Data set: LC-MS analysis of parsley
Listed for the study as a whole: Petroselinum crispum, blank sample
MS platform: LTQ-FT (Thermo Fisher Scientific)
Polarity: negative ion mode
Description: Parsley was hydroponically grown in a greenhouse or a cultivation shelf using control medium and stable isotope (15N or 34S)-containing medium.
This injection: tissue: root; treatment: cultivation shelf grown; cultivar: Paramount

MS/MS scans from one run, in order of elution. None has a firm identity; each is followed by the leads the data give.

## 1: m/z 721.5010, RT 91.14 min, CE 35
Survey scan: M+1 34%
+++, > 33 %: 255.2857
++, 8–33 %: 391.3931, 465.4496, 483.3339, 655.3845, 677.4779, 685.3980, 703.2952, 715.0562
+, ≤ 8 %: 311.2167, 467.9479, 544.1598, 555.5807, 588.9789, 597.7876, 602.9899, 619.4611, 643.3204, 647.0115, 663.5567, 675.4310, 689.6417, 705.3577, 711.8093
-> Ion formula probably C38H74O10P-. Some main peaks are unassigned, so the spectrum may be mixed.

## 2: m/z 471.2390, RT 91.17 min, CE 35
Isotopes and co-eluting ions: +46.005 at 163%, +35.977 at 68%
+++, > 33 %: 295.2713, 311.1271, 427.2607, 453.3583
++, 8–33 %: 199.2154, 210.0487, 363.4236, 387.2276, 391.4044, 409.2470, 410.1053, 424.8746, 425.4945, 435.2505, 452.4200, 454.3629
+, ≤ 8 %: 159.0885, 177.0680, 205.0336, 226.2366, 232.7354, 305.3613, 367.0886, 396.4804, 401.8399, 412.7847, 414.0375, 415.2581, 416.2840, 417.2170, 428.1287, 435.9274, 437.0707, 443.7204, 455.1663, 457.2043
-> Ion formula probably C27H35O7-. Some main peaks are unassigned, so the spectrum may be mixed.

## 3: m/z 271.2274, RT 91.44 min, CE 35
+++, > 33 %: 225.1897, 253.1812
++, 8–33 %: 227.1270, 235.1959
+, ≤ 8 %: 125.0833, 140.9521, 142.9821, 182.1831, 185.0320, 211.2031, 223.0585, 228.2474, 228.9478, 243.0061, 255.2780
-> Ion formula probably C16H31O3-. Some main peaks are unassigned, so the spectrum may be mixed.

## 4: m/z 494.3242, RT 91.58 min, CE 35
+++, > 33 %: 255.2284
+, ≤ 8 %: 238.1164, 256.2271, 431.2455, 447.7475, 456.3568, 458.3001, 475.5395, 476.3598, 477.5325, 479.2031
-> Ion formula probably C24H49NO7P-. Some main peaks are unassigned, so the spectrum may be mixed. The spectrum may be mixed.

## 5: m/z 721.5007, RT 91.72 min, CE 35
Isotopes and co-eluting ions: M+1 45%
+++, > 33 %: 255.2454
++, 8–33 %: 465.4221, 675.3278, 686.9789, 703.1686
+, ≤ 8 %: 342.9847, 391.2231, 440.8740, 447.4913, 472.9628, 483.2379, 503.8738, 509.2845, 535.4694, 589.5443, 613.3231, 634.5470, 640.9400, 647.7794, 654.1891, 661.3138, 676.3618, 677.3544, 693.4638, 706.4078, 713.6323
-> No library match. Candidate ion formulas, none certain: C40H69N2O9-, score 0.18.

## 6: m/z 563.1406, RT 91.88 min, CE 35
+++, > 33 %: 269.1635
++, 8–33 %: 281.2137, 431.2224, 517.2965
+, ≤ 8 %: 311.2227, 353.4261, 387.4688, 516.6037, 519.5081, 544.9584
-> Ion formula probably C26H27O14-. This scan alone may not settle the call. Some main peaks are unassigned, so the spectrum may be mixed. The spectrum may be mixed.

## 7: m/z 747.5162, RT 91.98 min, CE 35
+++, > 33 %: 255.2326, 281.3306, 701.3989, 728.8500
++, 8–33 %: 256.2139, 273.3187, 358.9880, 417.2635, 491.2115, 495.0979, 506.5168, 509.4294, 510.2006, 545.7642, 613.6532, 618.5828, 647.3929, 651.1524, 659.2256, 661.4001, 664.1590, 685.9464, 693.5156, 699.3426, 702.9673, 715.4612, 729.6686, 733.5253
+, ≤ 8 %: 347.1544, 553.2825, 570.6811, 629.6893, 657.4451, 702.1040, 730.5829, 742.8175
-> Ion formula probably C40H76O10P-. Some main peaks are unassigned, so the spectrum may be mixed. The spectrum may be mixed.

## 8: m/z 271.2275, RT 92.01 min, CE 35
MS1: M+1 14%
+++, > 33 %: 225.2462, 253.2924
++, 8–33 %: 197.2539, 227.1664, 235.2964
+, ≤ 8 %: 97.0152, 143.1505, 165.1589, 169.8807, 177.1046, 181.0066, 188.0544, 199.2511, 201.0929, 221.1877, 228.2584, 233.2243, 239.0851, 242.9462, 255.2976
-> Ion formula probably C16H31O3-. Some main peaks are unassigned, so the spectrum may be mixed.

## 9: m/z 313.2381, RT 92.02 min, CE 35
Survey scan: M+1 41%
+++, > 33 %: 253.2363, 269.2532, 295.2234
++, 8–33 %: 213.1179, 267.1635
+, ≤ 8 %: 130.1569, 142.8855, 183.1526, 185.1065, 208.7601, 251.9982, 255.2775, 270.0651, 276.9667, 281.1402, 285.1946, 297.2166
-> Ion formula probably C18H33O4-.

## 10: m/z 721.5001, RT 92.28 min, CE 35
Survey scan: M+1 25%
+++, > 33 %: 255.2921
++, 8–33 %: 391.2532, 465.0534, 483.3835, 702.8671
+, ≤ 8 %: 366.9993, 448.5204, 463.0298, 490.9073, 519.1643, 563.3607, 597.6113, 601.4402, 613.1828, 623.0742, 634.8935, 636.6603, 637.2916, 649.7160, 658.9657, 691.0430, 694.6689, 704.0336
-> Ion formula probably C38H74O10P-. This scan alone may not settle the call. Some main peaks are unassigned, so the spectrum may be mixed.

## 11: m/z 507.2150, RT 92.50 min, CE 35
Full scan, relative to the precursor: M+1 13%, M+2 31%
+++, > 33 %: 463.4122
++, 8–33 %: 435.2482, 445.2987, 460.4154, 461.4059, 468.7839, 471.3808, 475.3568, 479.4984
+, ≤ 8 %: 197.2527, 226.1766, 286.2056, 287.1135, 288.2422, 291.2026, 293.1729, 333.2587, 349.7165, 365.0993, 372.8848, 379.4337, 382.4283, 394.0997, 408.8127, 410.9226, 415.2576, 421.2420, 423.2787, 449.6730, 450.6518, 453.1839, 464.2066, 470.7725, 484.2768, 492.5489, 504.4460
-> Ion formula probably C27H36ClO7-. Another ion of the same compound would help confirm this. Some main peaks are unassigned, so the spectrum may be mixed.

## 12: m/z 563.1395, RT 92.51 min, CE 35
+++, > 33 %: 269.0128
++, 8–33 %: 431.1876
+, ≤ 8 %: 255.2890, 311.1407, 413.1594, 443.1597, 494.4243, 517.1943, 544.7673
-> Ion formula probably C26H27O14-. This scan alone may not settle the call. The spectrum may be mixed.

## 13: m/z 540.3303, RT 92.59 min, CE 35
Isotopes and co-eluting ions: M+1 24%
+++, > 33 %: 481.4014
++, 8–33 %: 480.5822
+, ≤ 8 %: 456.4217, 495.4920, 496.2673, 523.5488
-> Ion formula probably C25H51NO9P-. Some main peaks are unassigned, so the spectrum may be mixed.

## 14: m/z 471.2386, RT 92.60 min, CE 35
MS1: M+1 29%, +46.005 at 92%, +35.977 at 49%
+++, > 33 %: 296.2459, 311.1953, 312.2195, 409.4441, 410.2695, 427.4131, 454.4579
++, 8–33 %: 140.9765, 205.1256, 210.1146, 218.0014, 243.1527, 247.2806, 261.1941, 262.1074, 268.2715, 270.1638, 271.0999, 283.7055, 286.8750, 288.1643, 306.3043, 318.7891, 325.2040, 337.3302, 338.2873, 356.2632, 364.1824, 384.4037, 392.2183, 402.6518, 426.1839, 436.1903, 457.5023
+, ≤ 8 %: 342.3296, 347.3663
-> Ion formula probably C27H35O7-. This scan alone may not settle the call. Some main peaks are unassigned, so the spectrum may be mixed.

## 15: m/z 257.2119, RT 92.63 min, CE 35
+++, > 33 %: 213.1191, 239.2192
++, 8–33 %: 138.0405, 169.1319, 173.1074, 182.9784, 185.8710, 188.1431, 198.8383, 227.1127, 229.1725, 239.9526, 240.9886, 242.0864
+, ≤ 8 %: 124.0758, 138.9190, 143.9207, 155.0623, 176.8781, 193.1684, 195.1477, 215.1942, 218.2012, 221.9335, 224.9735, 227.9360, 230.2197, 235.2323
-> Ion formula probably C15H29O3-. Some main peaks are unassigned, so the spectrum may be mixed.
